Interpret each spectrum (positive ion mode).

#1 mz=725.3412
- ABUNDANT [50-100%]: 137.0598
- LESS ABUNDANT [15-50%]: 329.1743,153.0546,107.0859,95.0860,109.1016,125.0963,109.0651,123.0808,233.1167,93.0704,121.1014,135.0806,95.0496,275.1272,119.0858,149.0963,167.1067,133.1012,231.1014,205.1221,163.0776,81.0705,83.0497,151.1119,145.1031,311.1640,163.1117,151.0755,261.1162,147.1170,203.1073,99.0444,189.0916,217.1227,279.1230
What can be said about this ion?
Low-mass fragments fit 153.0546 C8H9O3+, 107.0859 C8H11+, 95.0860 C7H11+. Formula candidates: C33H57O15S+ (score 0.13, explains 100%); C36H53O15+ (score 0.13, explains 100%). Elutes at 308 s.

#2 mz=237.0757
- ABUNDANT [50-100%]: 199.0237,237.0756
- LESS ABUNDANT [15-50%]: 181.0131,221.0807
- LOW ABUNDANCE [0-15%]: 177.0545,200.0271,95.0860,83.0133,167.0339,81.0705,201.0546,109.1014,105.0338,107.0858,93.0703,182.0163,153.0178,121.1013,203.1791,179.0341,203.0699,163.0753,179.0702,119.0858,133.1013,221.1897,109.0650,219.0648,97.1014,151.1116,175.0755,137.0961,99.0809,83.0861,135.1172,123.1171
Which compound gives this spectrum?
Precursor loses C4H8 to 181.0131, C2H4O2 to 177.0545. Peaks explained: 181.0131 C8H5O5+, 177.0545 C10H9O3+, 167.0339 C8H7O4+, 83.0133 C4H3O2+. Best ion formula, uncertain: C12H13O5+. Elutes at 306 s.

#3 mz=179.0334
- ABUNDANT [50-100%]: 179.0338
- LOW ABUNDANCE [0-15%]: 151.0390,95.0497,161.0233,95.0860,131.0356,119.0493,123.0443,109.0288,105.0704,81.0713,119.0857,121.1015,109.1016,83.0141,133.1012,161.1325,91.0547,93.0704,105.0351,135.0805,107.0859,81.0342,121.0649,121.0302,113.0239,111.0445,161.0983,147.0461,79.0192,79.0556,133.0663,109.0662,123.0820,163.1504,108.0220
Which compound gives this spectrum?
Precursor loses H2O to 161.0233, CO to 151.0390. Ion formula C9H7O4+; adduct and structure open. Elutes at 310 s.

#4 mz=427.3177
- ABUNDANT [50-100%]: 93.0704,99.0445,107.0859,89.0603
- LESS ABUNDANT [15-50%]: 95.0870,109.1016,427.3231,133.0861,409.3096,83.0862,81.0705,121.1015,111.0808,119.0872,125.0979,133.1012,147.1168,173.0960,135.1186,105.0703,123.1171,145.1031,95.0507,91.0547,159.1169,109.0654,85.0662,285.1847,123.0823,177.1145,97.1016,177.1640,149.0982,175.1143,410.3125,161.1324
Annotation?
Low-mass fragments fit 107.0859 C8H11+, 99.0445 C5H7O2+, 93.0704 C7H9+. Formula candidates: C23H43N2O5+ (score 0.38, explains 77%). Elutes at 311 s.

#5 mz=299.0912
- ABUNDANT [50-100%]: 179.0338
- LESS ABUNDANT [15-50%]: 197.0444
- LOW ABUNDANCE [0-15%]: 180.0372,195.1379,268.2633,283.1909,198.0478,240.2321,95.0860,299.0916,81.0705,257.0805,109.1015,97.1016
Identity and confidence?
Best ion formula, uncertain: C17H15O5+. Elutes at 309 s.

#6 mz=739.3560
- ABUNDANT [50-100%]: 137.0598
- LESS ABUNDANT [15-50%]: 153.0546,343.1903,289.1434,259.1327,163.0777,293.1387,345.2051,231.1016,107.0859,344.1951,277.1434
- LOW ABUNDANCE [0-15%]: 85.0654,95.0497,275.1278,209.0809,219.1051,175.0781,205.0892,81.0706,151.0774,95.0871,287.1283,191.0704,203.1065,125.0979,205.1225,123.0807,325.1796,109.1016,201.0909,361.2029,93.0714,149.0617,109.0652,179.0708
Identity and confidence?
Low-mass fragments fit 153.0546 C8H9O3+, 107.0859 C8H11+, 85.0654 C5H9O+. Elutes at 310 s.

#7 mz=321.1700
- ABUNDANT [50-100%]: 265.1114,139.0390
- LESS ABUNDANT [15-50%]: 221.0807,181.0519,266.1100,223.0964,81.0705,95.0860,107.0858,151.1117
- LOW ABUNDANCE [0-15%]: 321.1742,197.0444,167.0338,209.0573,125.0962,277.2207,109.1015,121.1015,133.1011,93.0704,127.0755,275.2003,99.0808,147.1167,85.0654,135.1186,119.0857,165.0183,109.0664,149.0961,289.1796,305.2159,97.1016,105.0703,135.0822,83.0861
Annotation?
Best ion formula, uncertain: C18H25O5+. Elutes at 307 s.

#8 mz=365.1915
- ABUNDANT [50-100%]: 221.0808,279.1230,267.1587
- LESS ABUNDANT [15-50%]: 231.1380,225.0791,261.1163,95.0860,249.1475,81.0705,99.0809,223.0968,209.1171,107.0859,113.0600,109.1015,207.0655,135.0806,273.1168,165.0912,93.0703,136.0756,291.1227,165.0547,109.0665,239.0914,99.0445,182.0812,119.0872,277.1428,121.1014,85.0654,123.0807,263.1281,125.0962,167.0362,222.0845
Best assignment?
Low-mass fragments fit 99.0809 C6H11O+, 95.0860 C7H11+, 81.0705 C6H9+. Elutes at 307 s.

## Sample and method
Listed for the study as a whole: Homo sapiens, environmental samples
Mass spectrometer: Orbitrap (Q-Exactive)
Study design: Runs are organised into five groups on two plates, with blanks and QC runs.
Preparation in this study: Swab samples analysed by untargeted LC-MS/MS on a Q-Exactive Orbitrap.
Run details: material: swab
Accession: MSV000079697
